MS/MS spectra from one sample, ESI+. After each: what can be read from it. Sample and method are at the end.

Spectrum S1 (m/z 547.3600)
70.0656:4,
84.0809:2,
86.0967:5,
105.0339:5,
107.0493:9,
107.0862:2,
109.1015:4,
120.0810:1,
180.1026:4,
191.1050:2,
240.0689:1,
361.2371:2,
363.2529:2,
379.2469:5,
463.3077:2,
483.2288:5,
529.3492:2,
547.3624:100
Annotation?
Mass differences fit H2O to 529.3492. Small ions: 120.0810 C8H10N+, 109.1015 C8H13+, 107.0862 C8H11+, 86.0967 C5H12N+, 84.0809 C5H10N+, 70.0656 C4H8N+. Commonly read as 120.0810 (phenylalanine immonium), 86.0967 (leucine or isoleucine immonium), 84.0809 (lysine or pipecolate immonium), though other structures fit. No formula scored well. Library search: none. Elutes at 215 s.

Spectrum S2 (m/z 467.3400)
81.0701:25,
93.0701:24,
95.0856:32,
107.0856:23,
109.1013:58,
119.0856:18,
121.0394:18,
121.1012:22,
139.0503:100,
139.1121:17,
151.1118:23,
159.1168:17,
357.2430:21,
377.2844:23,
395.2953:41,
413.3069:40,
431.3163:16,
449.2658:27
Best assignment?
Best ion formula, uncertain: C27H47O6+. Elutes at 216 s.
Peak assignments: 431.3163: C27H43O4+ loss of 2 H2O | 413.3069: C27H41O3+ loss of 3 H2O | 395.2953: C27H39O2+ loss of H8O4 | 377.2844: C27H37O+ loss of H10O5 | 159.1168: C12H15+ | 151.1118: C10H15O+ | 139.1121: C9H15O+ | 121.1012: C9H13+ | 119.0856: C9H11+ | 109.1013: C8H13+ | 107.0856: C8H11+ | 95.0856: C7H11+ | 93.0701: C7H9+ | 81.0701: C6H9+

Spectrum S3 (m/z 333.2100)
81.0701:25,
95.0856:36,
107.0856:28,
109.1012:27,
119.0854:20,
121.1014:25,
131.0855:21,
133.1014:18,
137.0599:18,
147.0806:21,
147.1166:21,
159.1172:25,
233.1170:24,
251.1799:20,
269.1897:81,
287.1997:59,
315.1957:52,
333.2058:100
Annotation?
Small ions: 159.1172 C12H15+, 147.1166 C11H15+, 133.1014 C10H13+, 131.0855 C10H11+, 121.1014 C9H13+, 119.0854 C9H11+, 109.1012 C8H13+, 107.0856 C8H11+, 95.0856 C7H11+, 81.0701 C6H9+. No formula scored well. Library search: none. Elutes at 216 s.

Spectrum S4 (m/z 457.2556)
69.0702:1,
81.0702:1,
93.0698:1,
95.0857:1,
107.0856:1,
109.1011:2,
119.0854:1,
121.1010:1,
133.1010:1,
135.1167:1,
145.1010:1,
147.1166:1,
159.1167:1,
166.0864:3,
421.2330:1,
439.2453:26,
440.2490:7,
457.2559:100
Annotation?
Likely formula C25H38O6 ([M+Na]+, ion C25H38NaO6+). Class: Prenol lipids. Elutes at 216 s.
Peak assignments: 457.2559: C25H38NaO6+ precursor | 439.2453: C25H36NaO5+ loss of H2O | 159.1167: C12H15+ | 145.1010: C11H13+ | 133.1010: C10H13+ | 121.1010: C9H13+ | 119.0854: C9H11+ | 109.1011: C8H13+ | 107.0856: C8H11+ | 95.0857: C7H11+ | 81.0702: C6H9+

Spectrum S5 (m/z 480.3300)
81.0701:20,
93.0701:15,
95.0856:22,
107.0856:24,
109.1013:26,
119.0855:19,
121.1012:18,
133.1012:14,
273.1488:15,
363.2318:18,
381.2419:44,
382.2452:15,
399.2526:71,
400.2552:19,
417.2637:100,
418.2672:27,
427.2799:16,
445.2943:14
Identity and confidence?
Likely formula C27H42O6 ([M+NH4]+, ion C27H46NO6+). Elutes at 217 s.
Peak assignments: 445.2943: C27H41O5+ loss of H2O + NH3 | 417.2637: C25H37O5+ loss of C2H9NO | 399.2526: C25H35O4+ loss of C2H11NO2 | 381.2419: C25H33O3+ loss of C2H13NO3 | 363.2318: C25H31O2+ loss of C2H15NO4 | 133.1012: C10H13+ | 121.1012: C9H13+ | 119.0855: C9H11+ | 109.1013: C8H13+ | 107.0856: C8H11+ | 95.0856: C7H11+ | 93.0701: C7H9+ | 81.0701: C6H9+

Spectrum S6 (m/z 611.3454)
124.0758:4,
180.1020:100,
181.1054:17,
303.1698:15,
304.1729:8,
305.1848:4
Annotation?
Best ion formula, uncertain: C33H47N4O7+. Class: Tetrapyrroles and derivatives. Elutes at 217 s.
Peak assignments: 305.1848: C17H25N2O3+ | 303.1698: C17H23N2O3+ | 180.1020: C10H14NO2+

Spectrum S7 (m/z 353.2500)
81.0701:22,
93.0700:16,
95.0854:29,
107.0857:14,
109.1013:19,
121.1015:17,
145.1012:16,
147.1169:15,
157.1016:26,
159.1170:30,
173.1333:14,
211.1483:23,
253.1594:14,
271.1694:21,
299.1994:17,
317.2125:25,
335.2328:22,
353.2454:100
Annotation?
Best ion formula, uncertain: C24H33O2+. A better scan would help confirm this. Elutes at 217 s.
Peak assignments: 353.2454: C24H33O2+ precursor | 299.1994: C20H27O2+ loss of C4H6 | 271.1694: C18H23O2+ loss of C6H10 | 253.1594: C18H21O+ loss of C6H12O | 211.1483: C16H19+ loss of C8H14O2 | 173.1333: C13H17+ loss of C11H16O2 | 159.1170: C12H15+ loss of C12H18O2 | 157.1016: C12H13+ loss of C12H20O2 | 147.1169: C11H15+ | 145.1012: C11H13+ | 121.1015: C9H13+ | 109.1013: C8H13+ | 107.0857: C8H11+ | 95.0854: C7H11+ | 93.0700: C7H9+ | 81.0701: C6H9+

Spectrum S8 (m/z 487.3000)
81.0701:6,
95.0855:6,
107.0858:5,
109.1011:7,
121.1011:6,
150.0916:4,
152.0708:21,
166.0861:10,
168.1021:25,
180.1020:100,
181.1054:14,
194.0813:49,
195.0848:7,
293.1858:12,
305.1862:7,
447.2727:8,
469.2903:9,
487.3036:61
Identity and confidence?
Best ion formula, uncertain: C27H44NaO6+. A better scan would help confirm this. Some main peaks are unassigned, so the spectrum may be mixed. Elutes at 218 s.

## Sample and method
Sample origin: Rattus norvegicus
MS platform: Q Exactive
Material: feces
Project: ONR RatStudy
Accession: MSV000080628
